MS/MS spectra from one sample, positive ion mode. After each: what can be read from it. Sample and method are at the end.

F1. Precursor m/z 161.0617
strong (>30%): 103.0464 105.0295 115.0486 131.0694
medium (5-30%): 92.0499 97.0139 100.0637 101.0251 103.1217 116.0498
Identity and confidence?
No confident formula. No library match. It comes off at 735 s.

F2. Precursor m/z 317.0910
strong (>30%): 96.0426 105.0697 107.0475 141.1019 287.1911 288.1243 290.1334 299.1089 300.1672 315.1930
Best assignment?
Low-mass fragments fit 105.0697 C8H9+. No confident formula. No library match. It comes off at 724 s.

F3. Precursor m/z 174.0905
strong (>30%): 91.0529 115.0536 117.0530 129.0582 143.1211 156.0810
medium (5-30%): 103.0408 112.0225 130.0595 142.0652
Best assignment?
Low-mass fragments fit 156.0810 C11H10N+, 142.0652 C10H8N+, 115.0536 C9H7+. No confident formula. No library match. It comes off at 762 s.

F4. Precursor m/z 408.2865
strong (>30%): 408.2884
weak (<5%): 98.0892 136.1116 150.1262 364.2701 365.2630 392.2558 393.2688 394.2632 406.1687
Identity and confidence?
Low-mass fragments fit 136.1116 C9H14N+. No confident formula. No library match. It comes off at 697 s.

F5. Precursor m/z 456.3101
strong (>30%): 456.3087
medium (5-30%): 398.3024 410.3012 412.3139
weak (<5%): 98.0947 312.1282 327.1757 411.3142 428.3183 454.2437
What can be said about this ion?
Mass differences fit CO2 to 412.3139, CH2O2 to 410.3012. Low-mass fragments fit 98.0947 C6H12N+. Ranked ion formulas (unconfirmed): C23H42N3O6+ (54% of fragment height). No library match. It comes off at 680 s.

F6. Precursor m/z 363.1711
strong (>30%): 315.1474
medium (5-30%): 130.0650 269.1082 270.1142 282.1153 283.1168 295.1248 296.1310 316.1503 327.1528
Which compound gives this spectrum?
Low-mass fragments fit 130.0650 C9H8N+. Ranked ion formulas (unconfirmed): C22H23N2O3+ (72% of fragment height). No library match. It comes off at 778 s.

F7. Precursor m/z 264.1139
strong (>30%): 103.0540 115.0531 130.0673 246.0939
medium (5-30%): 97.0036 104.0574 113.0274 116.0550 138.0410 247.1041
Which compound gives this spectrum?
Low-mass fragments fit 103.0540 C8H7+. No confident formula. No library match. It comes off at 635 s.

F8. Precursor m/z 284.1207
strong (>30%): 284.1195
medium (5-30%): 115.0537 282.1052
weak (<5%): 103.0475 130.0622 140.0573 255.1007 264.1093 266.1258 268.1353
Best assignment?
Low-mass fragments fit 115.0537 C9H7+. No confident formula. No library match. It comes off at 665 s.

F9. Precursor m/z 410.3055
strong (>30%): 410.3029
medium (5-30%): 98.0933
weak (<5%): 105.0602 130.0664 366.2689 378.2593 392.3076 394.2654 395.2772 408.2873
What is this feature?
Best ion formula, uncertain: C27H40NO2+. This scan alone may not settle the call. It comes off at 782 s.

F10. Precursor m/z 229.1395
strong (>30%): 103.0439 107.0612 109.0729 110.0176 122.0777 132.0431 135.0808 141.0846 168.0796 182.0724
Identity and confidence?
Ranked ion formulas (unconfirmed): C11H21N2OS+ (40% of fragment height). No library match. It comes off at 768 s.

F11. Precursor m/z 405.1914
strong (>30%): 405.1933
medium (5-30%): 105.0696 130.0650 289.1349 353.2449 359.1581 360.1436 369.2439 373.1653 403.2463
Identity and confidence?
Low-mass fragments fit 130.0650 C9H8N+, 105.0696 C8H9+. No confident formula. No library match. It comes off at 777 s.

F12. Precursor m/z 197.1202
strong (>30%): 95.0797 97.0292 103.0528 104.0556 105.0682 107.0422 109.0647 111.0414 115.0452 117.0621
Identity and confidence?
No confident formula. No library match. It comes off at 750 s.

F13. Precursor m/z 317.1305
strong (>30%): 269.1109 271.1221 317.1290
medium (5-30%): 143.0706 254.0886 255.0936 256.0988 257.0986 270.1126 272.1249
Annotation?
C20H17N2O2+; most likely C20H16N2O2 as [M+H]+. No structure assigned. Estimated probability 0.81. It comes off at 776 s.
Assigned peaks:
271.1221 C19H15N2+ (CH2O2 lost)
317.1290 precursor

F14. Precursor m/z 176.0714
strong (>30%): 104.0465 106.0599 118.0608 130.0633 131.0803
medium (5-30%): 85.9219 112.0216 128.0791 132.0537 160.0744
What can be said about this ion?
C10H10NO2+; most likely C10H9NO2 as [M+H]+. No structure assigned. Some main peaks are unassigned, so the spectrum may be mixed. It comes off at 686 s.

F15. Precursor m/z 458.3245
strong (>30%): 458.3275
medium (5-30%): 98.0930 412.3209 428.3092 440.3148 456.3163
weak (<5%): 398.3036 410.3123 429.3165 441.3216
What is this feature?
Mass differences fit CH2O to 428.3092. Ranked ion formulas (unconfirmed): C26H45NNaO4+ (46% of fragment height). If right, neutral C26H45NO4, [M+Na]+. Assuming C26H45NNaO4+: fragments: 440.3148 C26H43NNaO3+, 428.3092 C25H43NNaO3+. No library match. It comes off at 673 s.

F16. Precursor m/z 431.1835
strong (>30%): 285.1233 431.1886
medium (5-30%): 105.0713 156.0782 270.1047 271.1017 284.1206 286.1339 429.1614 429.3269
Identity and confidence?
Mass differences fit C6H10O4 to 285.1233. Ranked ion formulas (unconfirmed): C22H27N2O7+ (73% of fragment height). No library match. It comes off at 662 s.

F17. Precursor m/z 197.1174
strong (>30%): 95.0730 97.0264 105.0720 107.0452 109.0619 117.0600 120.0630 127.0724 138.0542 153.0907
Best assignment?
No confident formula. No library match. It comes off at 706 s.

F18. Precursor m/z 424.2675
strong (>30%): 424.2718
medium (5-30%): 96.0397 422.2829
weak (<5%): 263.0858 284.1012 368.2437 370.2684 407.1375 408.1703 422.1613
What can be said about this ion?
No confident formula. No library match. It comes off at 726 s.

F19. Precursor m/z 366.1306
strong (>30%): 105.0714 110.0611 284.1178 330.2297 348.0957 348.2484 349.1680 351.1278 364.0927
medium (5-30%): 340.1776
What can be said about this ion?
Ion formula C19H21NNaO5+; adduct and structure open. This ion alone may not settle the call. Some main peaks are unassigned, so the spectrum may be mixed. It comes off at 691 s.

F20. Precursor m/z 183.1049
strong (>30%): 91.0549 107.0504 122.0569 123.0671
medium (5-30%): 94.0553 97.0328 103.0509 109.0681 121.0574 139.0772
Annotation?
No confident formula. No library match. It comes off at 660 s.

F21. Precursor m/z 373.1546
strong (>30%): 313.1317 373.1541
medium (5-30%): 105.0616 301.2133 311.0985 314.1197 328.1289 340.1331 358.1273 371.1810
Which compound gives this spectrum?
Mass differences fit CH3NO to 328.1289, C2H4O2 to 313.1317. No confident formula. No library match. It comes off at 789 s.

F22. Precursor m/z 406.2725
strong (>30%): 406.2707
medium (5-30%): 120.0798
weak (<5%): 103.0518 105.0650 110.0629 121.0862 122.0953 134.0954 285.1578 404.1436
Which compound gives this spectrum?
Best ion formula, uncertain: C22H36N3O4+. Estimated probability 0.58. It comes off at 673 s.
Assigned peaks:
105.0650 C3H9N2O2+
120.0798 C8H10N+
121.0862 C5H13O3+
122.0953 C8H12N+
134.0954 C9H12N+
406.2707 precursor

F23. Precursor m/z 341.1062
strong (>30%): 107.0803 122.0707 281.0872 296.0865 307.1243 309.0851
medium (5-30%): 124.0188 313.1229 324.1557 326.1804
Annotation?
Low-mass fragments fit 107.0803 C3H11N2O2+. No confident formula. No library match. It comes off at 712 s.

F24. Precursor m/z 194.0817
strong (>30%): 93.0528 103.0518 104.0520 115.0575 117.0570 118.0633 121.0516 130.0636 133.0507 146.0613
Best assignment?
C10H12NO3+; most likely C10H11NO3 as [M+H]+. No structure assigned. Some main peaks are unassigned, so the spectrum may be mixed. It comes off at 639 s.

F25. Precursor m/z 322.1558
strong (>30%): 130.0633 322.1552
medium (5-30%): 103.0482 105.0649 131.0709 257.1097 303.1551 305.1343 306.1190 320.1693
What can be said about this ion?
C19H20N3O2+; most likely C19H19N3O2 as [M+H]+. No structure assigned. Estimated probability 0.80. It comes off at 642 s.
Assigned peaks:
105.0649 C3H9N2O2+
130.0633 C9H8N+
322.1552 precursor

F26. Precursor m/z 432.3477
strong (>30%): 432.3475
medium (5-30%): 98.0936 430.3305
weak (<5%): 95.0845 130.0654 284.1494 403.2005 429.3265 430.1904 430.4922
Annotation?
Best ion formula, uncertain: C27H46NO3+. This ion alone may not settle the call. It comes off at 676 s.

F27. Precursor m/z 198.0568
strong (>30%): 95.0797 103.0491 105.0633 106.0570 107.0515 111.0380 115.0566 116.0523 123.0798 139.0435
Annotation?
Low-mass fragments fit 103.0491 C3H7N2O2+. No confident formula. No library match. It comes off at 636 s.

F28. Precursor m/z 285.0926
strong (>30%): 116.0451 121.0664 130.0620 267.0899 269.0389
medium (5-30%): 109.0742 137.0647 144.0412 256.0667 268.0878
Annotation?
No confident formula. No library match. It comes off at 616 s.

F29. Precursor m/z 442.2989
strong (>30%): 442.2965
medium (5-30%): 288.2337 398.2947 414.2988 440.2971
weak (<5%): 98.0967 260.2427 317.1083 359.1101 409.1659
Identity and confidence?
Mass differences fit CO to 414.2988. Low-mass fragments fit 98.0967 C6H12N+. No confident formula. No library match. It comes off at 698 s.

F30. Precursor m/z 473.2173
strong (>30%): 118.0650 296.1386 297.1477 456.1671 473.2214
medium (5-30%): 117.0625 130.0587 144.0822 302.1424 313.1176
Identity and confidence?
Low-mass fragments fit 118.0650 C8H8N+. No confident formula. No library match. It comes off at 784 s.

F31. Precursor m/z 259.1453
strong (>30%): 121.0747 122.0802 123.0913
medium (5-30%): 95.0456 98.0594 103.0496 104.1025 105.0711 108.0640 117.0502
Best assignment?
Low-mass fragments fit 123.0913 C7H11N2+. No confident formula. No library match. It comes off at 744 s.

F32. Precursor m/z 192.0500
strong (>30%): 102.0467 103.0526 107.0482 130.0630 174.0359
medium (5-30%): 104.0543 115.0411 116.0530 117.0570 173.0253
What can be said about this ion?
Ranked ion formulas (unconfirmed): C10H10NOS+ (67% of fragment height). If right, neutral C10H9NOS, [M+H]+. Assuming C10H10NOS+: main product ions: 174.0359 C10H8NS+, 107.0482 C7H7O+, 103.0526 C8H7+. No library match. It comes off at 672 s.

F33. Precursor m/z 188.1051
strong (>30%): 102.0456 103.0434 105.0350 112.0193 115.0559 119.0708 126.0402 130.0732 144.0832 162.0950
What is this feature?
Best ion formula, uncertain: C10H15NNaO+. This ion alone may not settle the call. Some main peaks are unassigned, so the spectrum may be mixed. It comes off at 754 s.

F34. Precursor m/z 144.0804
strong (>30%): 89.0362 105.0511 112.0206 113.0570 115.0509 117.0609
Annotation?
Best ion formula, uncertain: C10H10N+. May be an in-source fragment. Some main peaks are unassigned, so the spectrum may be mixed. It comes off at 629 s.

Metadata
Source: Bacteria (unidentified marine isolate)
Mass spectrometer: micrOTOF-Q II
Preparation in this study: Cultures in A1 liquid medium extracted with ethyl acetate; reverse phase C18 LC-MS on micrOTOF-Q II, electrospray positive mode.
Study design: Marine bacteria isolates were grown in A1 liquid medium and extracted with ethyl acetate for molecular networking. Isolates are annotated with insecticidal and cytotoxic activity and origin.
Sample: material: bacterial culture extract; method: C18 reverse phase, ESI positive, micrOTOF-Q II; insecticidal activity class: C; medium: A1 liquid medium; extract: ethyl acetate
Dataset: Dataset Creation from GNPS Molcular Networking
